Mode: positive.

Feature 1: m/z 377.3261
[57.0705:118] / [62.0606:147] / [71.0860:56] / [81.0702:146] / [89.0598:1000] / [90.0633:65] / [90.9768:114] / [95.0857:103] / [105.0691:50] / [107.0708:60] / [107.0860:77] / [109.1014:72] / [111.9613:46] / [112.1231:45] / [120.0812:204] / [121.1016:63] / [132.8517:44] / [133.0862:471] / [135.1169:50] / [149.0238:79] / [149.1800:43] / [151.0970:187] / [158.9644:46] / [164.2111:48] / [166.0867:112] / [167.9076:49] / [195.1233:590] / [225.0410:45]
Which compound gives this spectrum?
By mass alone: 151.0970 C6H15O4+, 135.1169 C10H15+, 133.0862 C6H13O3+, 121.1016 C9H13+, 120.0812 C8H10N+, 109.1014 C8H13+, 107.0860 C8H11+, 107.0708 C4H11O3+, 95.0857 C7H11+, 89.0598 C4H9O2+, 81.0702 C6H9+, 71.0860 C5H11+, 62.0606 C2H8NO+, 57.0705 C4H9+. Commonly read as 133.0862 (polyethylene glycol unit), 120.0812 (phenylalanine immonium), 89.0598 (polyethylene glycol unit), though other structures fit. Formula: undetermined. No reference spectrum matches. Eluted at 380 s.

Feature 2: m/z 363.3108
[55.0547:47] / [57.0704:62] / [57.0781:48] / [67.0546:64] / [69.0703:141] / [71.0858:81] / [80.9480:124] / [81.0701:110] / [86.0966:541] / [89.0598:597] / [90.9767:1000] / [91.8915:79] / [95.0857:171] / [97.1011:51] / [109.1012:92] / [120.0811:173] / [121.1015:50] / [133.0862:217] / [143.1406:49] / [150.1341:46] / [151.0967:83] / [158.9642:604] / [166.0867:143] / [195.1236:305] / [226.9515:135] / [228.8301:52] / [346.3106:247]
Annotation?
By mass alone: 133.0862 C6H13O3+, 121.1015 C9H13+, 120.0811 C8H10N+, 109.1012 C8H13+, 97.1011 C7H13+, 95.0857 C7H11+, 89.0598 C4H9O2+, 86.0966 C5H12N+, 81.0701 C6H9+, 71.0858 C5H11+, 69.0703 C5H9+, 67.0546 C5H7+, 57.0704 C4H9+. Commonly read as 133.0862 (polyethylene glycol unit), 120.0811 (phenylalanine immonium), 89.0598 (polyethylene glycol unit), though other structures fit. Formula: undetermined. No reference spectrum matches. Eluted at 361 s.

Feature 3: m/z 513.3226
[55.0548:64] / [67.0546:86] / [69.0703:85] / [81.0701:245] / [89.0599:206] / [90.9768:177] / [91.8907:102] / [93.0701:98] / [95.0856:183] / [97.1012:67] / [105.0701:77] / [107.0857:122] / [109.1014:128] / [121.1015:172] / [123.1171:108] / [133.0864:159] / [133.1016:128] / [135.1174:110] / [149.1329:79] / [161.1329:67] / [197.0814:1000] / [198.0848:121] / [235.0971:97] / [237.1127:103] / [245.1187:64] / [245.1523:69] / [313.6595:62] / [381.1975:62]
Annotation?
C31H45O6+; most likely C31H44O6 as [M+H]+. No structure assigned. Estimated probability 0.74. Eluted at 403 s.
Peak formulas, by exact mass: 55.0548 = C4H7+; 67.0546 = C5H7+; 69.0703 = C5H9+; 81.0701 = C6H9+; 93.0701 = C7H9+; 95.0856 = C7H11+; 97.1012 = C7H13+; 105.0701 = C8H9+; 107.0857 = C8H11+; 109.1014 = C8H13+; 121.1015 = C9H13+; 123.1171 = C9H15+; 133.1016 = C10H13+; 135.1174 = C10H15+; 149.1329 = C11H17+; 161.1329 = C12H17+; 197.0814 = C10H13O4+; 235.0971 = C13H15O4+; 237.1127 = C13H17O4+; 245.1187 = C15H17O3+

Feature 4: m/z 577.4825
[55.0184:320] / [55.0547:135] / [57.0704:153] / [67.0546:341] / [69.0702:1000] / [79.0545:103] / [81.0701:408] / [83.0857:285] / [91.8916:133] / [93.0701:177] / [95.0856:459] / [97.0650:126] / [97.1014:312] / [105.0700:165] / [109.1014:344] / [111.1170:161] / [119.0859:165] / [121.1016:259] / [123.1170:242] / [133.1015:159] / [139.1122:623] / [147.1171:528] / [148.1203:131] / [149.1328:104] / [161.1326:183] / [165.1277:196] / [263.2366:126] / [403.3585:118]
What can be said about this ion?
Best ion formula, uncertain: C36H65O5+. This spectrum alone may not be enough to confirm it. Estimated probability 0.56. Eluted at 424 s.
Peak formulas, by exact mass: 55.0184 = C3H3O+; 55.0547 = C4H7+; 57.0704 = C4H9+; 67.0546 = C5H7+; 69.0702 = C5H9+; 79.0545 = C6H7+; 81.0701 = C6H9+; 83.0857 = C6H11+; 93.0701 = C7H9+; 95.0856 = C7H11+; 97.0650 = C6H9O+; 97.1014 = C7H13+; 105.0700 = C8H9+; 109.1014 = C8H13+; 111.1170 = C8H15+; 119.0859 = C9H11+; 121.1016 = C9H13+; 123.1170 = C9H15+; 133.1015 = C10H13+; 139.1122 = C9H15O+; 147.1171 = C11H15+; 149.1328 = C11H17+; 161.1326 = C12H17+; 165.1277 = C11H17O+; 263.2366 = C18H31O+; 403.3585 = C27H47O2+

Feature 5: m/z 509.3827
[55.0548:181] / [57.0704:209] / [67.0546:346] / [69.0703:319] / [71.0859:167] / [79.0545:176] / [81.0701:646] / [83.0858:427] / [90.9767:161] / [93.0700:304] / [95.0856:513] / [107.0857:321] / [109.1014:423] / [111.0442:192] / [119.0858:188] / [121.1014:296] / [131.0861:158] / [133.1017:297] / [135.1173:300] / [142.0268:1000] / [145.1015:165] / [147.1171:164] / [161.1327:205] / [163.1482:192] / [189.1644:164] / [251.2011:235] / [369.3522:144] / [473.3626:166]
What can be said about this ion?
Best ion formula, uncertain: C30H53O6+. Estimated probability 0.77. Eluted at 384 s.
Peak formulas, by exact mass: 55.0548 = C4H7+; 57.0704 = C4H9+; 67.0546 = C5H7+; 69.0703 = C5H9+; 71.0859 = C5H11+; 79.0545 = C6H7+; 81.0701 = C6H9+; 83.0858 = C6H11+; 93.0700 = C7H9+; 95.0856 = C7H11+; 107.0857 = C8H11+; 109.1014 = C8H13+; 111.0442 = C6H7O2+; 119.0858 = C9H11+; 121.1014 = C9H13+; 131.0861 = C10H11+; 133.1017 = C10H13+; 135.1173 = C10H15+; 142.0268 = C6H6O4+•; 145.1015 = C11H13+; 147.1171 = C11H15+; 161.1327 = C12H17+; 163.1482 = C12H19+; 189.1644 = C14H21+; 251.2011 = C16H27O2+; 369.3522 = C27H45+; 473.3626 = C30H49O4+

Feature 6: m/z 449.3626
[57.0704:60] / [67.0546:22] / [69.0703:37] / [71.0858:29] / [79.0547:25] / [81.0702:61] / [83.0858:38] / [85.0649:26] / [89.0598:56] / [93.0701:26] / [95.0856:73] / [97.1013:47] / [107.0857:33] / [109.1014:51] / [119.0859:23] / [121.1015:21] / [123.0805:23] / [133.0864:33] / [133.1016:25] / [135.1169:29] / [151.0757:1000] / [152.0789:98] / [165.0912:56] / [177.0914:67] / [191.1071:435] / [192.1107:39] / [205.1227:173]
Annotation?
Best ion formula, uncertain: C28H49O4+. Estimated probability 0.69. Eluted at 355 s.
Peak formulas, by exact mass: 57.0704 = C4H9+; 81.0702 = C6H9+; 95.0856 = C7H11+; 97.1013 = C7H13+; 109.1014 = C8H13+; 151.0757 = C9H11O2+; 165.0912 = C10H13O2+; 177.0914 = C11H13O2+; 191.1071 = C12H15O2+; 205.1227 = C13H17O2+

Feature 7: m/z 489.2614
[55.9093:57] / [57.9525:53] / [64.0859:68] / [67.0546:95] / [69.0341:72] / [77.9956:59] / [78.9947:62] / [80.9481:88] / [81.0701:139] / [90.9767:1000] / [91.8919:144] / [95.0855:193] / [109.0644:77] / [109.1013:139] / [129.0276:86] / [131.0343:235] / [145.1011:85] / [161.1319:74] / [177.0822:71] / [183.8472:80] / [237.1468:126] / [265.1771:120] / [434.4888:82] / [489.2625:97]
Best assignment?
Ion formula C29H38NaO5+; adduct and structure open. This ion alone may not settle the call. Eluted at 416 s.

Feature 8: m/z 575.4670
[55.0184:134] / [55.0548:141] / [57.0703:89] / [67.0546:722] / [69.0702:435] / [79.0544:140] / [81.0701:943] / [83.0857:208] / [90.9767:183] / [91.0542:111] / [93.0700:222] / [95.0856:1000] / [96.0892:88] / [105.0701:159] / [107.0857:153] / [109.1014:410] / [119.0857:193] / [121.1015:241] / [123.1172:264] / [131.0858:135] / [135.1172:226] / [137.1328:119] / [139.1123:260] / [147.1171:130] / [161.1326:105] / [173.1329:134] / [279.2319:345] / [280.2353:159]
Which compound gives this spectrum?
Best ion formula, uncertain: C36H63O5+. Eluted at 402 s.
Peak formulas, by exact mass: 55.0184 = C3H3O+; 55.0548 = C4H7+; 57.0703 = C4H9+; 67.0546 = C5H7+; 69.0702 = C5H9+; 79.0544 = C6H7+; 81.0701 = C6H9+; 83.0857 = C6H11+; 91.0542 = C7H7+; 93.0700 = C7H9+; 95.0856 = C7H11+; 105.0701 = C8H9+; 107.0857 = C8H11+; 109.1014 = C8H13+; 119.0857 = C9H11+; 121.1015 = C9H13+; 123.1172 = C9H15+; 131.0858 = C10H11+; 135.1172 = C10H15+; 137.1328 = C10H17+; 139.1123 = C9H15O+; 147.1171 = C11H15+; 161.1326 = C12H17+; 173.1329 = C13H17+; 279.2319 = C18H31O2+

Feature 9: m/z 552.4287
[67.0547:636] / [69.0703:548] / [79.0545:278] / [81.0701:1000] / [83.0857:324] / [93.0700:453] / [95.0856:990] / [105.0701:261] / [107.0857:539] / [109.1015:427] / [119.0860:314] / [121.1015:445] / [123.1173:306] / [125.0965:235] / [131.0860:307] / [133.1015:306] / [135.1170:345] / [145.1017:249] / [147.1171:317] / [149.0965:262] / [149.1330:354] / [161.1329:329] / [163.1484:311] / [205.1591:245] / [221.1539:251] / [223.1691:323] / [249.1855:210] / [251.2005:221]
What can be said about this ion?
C32H58NO6+; most likely C32H54O6 as [M+NH4]+. No structure assigned. Estimated probability 0.90. Eluted at 357 s.
Peak formulas, by exact mass: 67.0547 = C5H7+; 69.0703 = C5H9+; 79.0545 = C6H7+; 81.0701 = C6H9+; 83.0857 = C6H11+; 93.0700 = C7H9+; 95.0856 = C7H11+; 105.0701 = C8H9+; 107.0857 = C8H11+; 109.1015 = C8H13+; 119.0860 = C9H11+; 121.1015 = C9H13+; 123.1173 = C9H15+; 125.0965 = C8H13O+; 131.0860 = C10H11+; 133.1015 = C10H13+; 135.1170 = C10H15+; 145.1017 = C11H13+; 147.1171 = C11H15+; 149.0965 = C10H13O+; 149.1330 = C11H17+; 161.1329 = C12H17+; 163.1484 = C12H19+; 205.1591 = C14H21O+; 221.1539 = C14H21O2+; 223.1691 = C14H23O2+; 249.1855 = C16H25O2+; 251.2005 = C16H27O2+

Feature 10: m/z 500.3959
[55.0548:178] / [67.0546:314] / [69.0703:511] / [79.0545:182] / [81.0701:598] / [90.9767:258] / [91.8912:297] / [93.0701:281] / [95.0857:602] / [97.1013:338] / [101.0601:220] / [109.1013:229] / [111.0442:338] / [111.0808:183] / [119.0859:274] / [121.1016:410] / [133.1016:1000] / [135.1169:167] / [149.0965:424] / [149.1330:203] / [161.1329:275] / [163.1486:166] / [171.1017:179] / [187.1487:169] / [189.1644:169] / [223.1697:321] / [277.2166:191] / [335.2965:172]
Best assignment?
Ranked ion formulas (unconfirmed): C28H54NO6+ (score 0.56, explains 87%). Under C28H54NO6+: peaks explained: 335.2965 C22H39O2+, 223.1697 C14H23O2+, 189.1644 C14H21+, 187.1487 C14H19+, 171.1017 C9H15O3+, 163.1486 C12H19+, 161.1329 C12H17+, 149.1330 C11H17+, 149.0965 C10H13O+, 135.1169 C10H15+, 133.1016 C10H13+, 121.1016 C9H13+, 119.0859 C9H11+, 111.0808 C7H11O+, 111.0442 C6H7O2+, 109.1013 C8H13+, 101.0601 C5H9O2+, 97.1013 C7H13+, 95.0857 C7H11+, 93.0701 C7H9+, 81.0701 C6H9+, 79.0545 C6H7+, 69.0703 C5H9+, 67.0546 C5H7+, 55.0548 C4H7+. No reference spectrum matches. Eluted at 387 s.

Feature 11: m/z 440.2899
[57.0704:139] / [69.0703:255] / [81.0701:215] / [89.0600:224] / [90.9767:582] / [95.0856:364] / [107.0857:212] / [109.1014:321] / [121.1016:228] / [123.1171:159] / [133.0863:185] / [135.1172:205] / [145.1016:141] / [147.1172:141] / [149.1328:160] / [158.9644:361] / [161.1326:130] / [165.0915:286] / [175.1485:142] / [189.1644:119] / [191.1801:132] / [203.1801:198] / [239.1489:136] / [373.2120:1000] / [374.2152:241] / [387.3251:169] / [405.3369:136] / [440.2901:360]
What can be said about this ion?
By mass alone: 161.1326 C12H17+, 149.1328 C11H17+, 147.1172 C11H15+, 145.1016 C11H13+, 135.1172 C10H15+, 133.0863 C6H13O3+, 123.1171 C9H15+, 121.1016 C9H13+, 109.1014 C8H13+, 107.0857 C8H11+, 95.0856 C7H11+, 89.0600 C4H9O2+, 81.0701 C6H9+, 69.0703 C5H9+, 57.0704 C4H9+. Commonly read as 133.0863 (polyethylene glycol unit), 89.0600 (polyethylene glycol unit), though other structures fit. Formula: undetermined. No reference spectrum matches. Eluted at 390 s.

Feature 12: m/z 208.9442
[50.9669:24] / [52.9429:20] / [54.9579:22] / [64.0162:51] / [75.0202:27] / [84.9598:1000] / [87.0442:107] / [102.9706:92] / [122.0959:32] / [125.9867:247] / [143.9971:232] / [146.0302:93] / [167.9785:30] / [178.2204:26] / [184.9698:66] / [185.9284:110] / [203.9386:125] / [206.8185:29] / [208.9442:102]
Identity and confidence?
Likely inorganic or metal-containing ion. Estimated probability 0.80. Eluted at 529 s.

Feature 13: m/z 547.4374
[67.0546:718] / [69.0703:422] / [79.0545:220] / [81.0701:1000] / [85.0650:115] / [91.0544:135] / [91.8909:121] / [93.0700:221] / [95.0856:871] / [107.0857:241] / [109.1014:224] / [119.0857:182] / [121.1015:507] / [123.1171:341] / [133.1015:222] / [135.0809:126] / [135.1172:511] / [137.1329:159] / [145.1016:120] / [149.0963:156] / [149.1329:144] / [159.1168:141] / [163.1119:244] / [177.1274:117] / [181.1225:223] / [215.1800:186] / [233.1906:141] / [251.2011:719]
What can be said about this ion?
Best ion formula, uncertain: C34H59O5+. Eluted at 372 s.
Peak formulas, by exact mass: 67.0546 = C5H7+; 69.0703 = C5H9+; 79.0545 = C6H7+; 81.0701 = C6H9+; 85.0650 = C5H9O+; 91.0544 = C7H7+; 93.0700 = C7H9+; 95.0856 = C7H11+; 107.0857 = C8H11+; 109.1014 = C8H13+; 119.0857 = C9H11+; 121.1015 = C9H13+; 123.1171 = C9H15+; 133.1015 = C10H13+; 135.0809 = C9H11O+; 135.1172 = C10H15+; 137.1329 = C10H17+; 145.1016 = C11H13+; 149.0963 = C10H13O+; 149.1329 = C11H17+; 159.1168 = C12H15+; 163.1119 = C11H15O+; 177.1274 = C12H17O+; 181.1225 = C11H17O2+; 215.1800 = C16H23+; 233.1906 = C16H25O+; 251.2011 = C16H27O2+

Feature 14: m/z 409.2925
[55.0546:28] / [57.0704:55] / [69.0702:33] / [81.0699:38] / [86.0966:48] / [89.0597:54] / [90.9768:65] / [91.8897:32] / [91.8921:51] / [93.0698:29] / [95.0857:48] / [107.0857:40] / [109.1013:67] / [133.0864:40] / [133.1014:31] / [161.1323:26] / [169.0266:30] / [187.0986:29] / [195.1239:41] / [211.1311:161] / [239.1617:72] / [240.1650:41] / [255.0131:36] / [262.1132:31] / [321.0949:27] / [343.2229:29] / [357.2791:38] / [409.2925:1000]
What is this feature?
By mass alone: 161.1323 C12H17+, 133.1014 C10H13+, 133.0864 C6H13O3+, 109.1013 C8H13+, 107.0857 C8H11+, 95.0857 C7H11+, 93.0698 C7H9+, 89.0597 C4H9O2+, 86.0966 C5H12N+, 81.0699 C6H9+, 69.0702 C5H9+, 57.0704 C4H9+, 55.0546 C4H7+. Commonly read as 133.0864 (polyethylene glycol unit), 89.0597 (polyethylene glycol unit), 86.0966 (leucine or isoleucine immonium), though other structures fit. Formula: undetermined. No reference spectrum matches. Eluted at 363 s.

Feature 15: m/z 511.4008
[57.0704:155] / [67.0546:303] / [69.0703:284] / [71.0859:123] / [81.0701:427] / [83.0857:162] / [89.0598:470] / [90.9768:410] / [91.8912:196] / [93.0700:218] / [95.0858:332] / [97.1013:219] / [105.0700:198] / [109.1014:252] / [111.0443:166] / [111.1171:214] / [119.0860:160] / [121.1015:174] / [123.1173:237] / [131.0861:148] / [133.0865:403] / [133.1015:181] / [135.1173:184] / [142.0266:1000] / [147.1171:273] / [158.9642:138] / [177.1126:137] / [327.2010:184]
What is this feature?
Best ion formula, uncertain: C30H55O6+. Estimated probability 0.61. Eluted at 381 s.
Peak formulas, by exact mass: 57.0704 = C4H9+; 67.0546 = C5H7+; 69.0703 = C5H9+; 71.0859 = C5H11+; 81.0701 = C6H9+; 83.0857 = C6H11+; 93.0700 = C7H9+; 95.0858 = C7H11+; 97.1013 = C7H13+; 105.0700 = C8H9+; 109.1014 = C8H13+; 111.0443 = C6H7O2+; 111.1171 = C8H15+; 119.0860 = C9H11+; 121.1015 = C9H13+; 123.1173 = C9H15+; 131.0861 = C10H11+; 133.1015 = C10H13+; 135.1173 = C10H15+; 142.0266 = C6H6O4+•; 147.1171 = C11H15+

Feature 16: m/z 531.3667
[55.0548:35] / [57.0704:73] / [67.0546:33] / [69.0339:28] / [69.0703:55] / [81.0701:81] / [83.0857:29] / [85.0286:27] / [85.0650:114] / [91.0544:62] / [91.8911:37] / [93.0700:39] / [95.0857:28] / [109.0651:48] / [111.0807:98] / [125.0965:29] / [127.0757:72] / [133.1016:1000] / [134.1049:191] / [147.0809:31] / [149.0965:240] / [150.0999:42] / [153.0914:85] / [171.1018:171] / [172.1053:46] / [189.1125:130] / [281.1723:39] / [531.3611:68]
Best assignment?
Best ion formula, uncertain: C30H52NaO6+. This ion alone may not settle the call. Estimated probability 0.83. Eluted at 374 s.
Peak formulas, by exact mass: 57.0704 = C4H9+; 69.0703 = C5H9+; 81.0701 = C6H9+; 85.0650 = C5H9O+; 91.0544 = C7H7+; 109.0651 = C7H9O+; 111.0807 = C7H11O+; 127.0757 = C7H11O2+; 133.1016 = C10H13+; 149.0965 = C10H13O+; 153.0914 = C9H13O2+; 171.1018 = C9H15O3+; 189.1125 = C9H17O4+; 531.3611 = precursor

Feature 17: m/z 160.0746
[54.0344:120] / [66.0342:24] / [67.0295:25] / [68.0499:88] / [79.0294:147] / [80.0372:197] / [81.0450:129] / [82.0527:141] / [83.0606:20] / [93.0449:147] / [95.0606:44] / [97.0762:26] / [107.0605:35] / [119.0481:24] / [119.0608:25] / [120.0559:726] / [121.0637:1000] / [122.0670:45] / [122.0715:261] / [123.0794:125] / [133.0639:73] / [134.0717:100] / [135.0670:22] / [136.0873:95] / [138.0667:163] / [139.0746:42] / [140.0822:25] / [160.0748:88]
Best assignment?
By mass alone: 120.0559 C6H6N3+, 93.0449 C5H5N2+, 68.0499 C4H6N+, 54.0344 C3H4N+. Formula: undetermined. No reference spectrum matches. Eluted at 448 s.

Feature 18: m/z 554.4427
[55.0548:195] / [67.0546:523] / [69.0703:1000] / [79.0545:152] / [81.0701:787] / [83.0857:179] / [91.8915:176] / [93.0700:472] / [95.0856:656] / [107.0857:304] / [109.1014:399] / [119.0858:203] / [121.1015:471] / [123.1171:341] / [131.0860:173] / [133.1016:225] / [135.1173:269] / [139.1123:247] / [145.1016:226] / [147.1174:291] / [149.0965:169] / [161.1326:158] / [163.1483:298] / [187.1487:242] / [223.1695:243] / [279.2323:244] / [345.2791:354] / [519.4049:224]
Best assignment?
C32H60NO6+; most likely C32H56O6 as [M+NH4]+. No structure assigned. Estimated probability 0.88. Eluted at 369 s.
Peak formulas, by exact mass: 55.0548 = C4H7+; 67.0546 = C5H7+; 69.0703 = C5H9+; 79.0545 = C6H7+; 81.0701 = C6H9+; 83.0857 = C6H11+; 93.0700 = C7H9+; 95.0856 = C7H11+; 107.0857 = C8H11+; 109.1014 = C8H13+; 119.0858 = C9H11+; 121.1015 = C9H13+; 123.1171 = C9H15+; 131.0860 = C10H11+; 133.1016 = C10H13+; 135.1173 = C10H15+; 139.1123 = C9H15O+; 145.1016 = C11H13+; 147.1174 = C11H15+; 149.0965 = C10H13O+; 161.1326 = C12H17+; 163.1483 = C12H19+; 187.1487 = C14H19+; 223.1695 = C14H23O2+; 279.2323 = C18H31O2+; 519.4049 = C32H55O5+

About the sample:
Species: Homo sapiens
Instrument: Q Exactive
Study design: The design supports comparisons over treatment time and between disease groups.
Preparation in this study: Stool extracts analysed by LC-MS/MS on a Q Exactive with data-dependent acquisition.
Sample: material: feces; time: week 4; clinical group: inflammatory bowel disease
Project: Untargeted Metabolomics Samples UCSD
Keywords: untargeted metabolomics, LCMS
